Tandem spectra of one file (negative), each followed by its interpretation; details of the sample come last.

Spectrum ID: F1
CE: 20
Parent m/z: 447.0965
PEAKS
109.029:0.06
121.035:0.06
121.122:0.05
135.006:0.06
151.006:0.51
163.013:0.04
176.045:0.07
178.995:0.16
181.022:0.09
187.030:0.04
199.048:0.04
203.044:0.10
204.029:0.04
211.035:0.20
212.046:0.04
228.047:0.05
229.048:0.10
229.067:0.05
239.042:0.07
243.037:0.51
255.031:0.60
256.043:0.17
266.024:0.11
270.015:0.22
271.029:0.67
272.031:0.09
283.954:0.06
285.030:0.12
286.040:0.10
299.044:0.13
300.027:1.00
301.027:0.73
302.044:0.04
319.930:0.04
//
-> [M-H]- of C21H20O11; a weak lead is quercitrin, CC1OC(Oc2c(-c3ccc(O)c(O)c3)oc3cc(O)cc(O)c3c2=O)C(O)C(O)C1O or something close to it. Class: Flavonoids. RT = 28 s.
Candidates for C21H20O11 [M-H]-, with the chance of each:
- CC1OC(O)C(O)C(O)C1Oc1c(-c2ccc(O)c(O)c2)oc2cc(O)cc(O)c2c1=O (4%)
- quercitrin, CC1OC(Oc2c(-c3ccc(O)c(O)c3)oc3cc(O)cc(O)c3c2=O)C(O)C(O)C1O (4%)
- O=c1c(OC2CC(O)C(O)C(CO)O2)c(-c2ccc(O)c(O)c2)oc2cc(O)cc(O)c12 (3%)
- not listed (89%)
Annotated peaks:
- m/z 109.029 C6H5O2-
- m/z 199.048 C5H11O8-
- m/z 229.067 C17H9O-
- m/z 239.042 C7H11O9-
- m/z 243.037 C6H11O10-
- m/z 271.029 C7H11O11-
- m/z 299.044 C12H11O9-

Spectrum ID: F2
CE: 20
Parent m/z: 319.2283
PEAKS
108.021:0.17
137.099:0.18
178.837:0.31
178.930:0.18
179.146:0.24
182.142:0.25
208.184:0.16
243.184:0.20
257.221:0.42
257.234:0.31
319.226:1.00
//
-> Best ion formula, uncertain: C20H31O3-. A better scan would help confirm this. RT = 79 s

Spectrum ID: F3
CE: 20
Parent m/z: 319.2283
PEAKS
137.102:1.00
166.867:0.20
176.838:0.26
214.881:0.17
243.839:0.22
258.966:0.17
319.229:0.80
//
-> Best ion formula, uncertain: C20H31O3-. A better scan would help confirm this. Some main peaks are unassigned, so the spectrum may be mixed. RT = 79 s

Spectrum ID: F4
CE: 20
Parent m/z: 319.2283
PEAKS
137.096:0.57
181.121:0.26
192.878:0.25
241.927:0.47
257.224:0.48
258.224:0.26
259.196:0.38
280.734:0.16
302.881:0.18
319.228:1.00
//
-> Best ion formula, uncertain: C20H31O3-. A better scan would help confirm this. Some main peaks are unassigned, so the spectrum may be mixed. RT = 80 s

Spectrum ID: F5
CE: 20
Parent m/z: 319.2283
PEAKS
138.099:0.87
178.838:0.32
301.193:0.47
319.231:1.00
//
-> Best ion formula, uncertain: C20H31O3-. A better scan would help confirm this. Some main peaks are unassigned, so the spectrum may be mixed. RT = 80 s

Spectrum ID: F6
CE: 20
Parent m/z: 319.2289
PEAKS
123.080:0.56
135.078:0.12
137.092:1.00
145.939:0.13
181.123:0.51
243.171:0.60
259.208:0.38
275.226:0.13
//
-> Best ion formula, uncertain: C20H31O3-. Some main peaks are unassigned, so the spectrum may be mixed. RT = 82 s

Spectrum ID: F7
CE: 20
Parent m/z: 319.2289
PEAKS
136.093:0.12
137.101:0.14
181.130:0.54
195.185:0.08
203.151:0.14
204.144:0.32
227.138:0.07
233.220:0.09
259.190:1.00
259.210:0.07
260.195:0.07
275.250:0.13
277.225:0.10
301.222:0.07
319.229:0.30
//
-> Best ion formula, uncertain: C20H31O3-. A better scan would help confirm this. Some main peaks are unassigned, so the spectrum may be mixed. RT = 84 s

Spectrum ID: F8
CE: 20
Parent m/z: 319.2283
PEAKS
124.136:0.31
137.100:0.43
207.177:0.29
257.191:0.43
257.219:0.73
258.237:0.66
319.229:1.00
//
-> Best ion formula, uncertain: C20H31O3-. A better scan would help confirm this. RT = 93 s

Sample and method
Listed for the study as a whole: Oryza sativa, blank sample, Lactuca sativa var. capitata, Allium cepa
Mass spectrometer: Waters Xevo G2 Q-Tof
Sample metadata: tissue: leaf, stem; organism: Stevia rebaudiana; growth med: soil (promix and vermiculite)
Dataset: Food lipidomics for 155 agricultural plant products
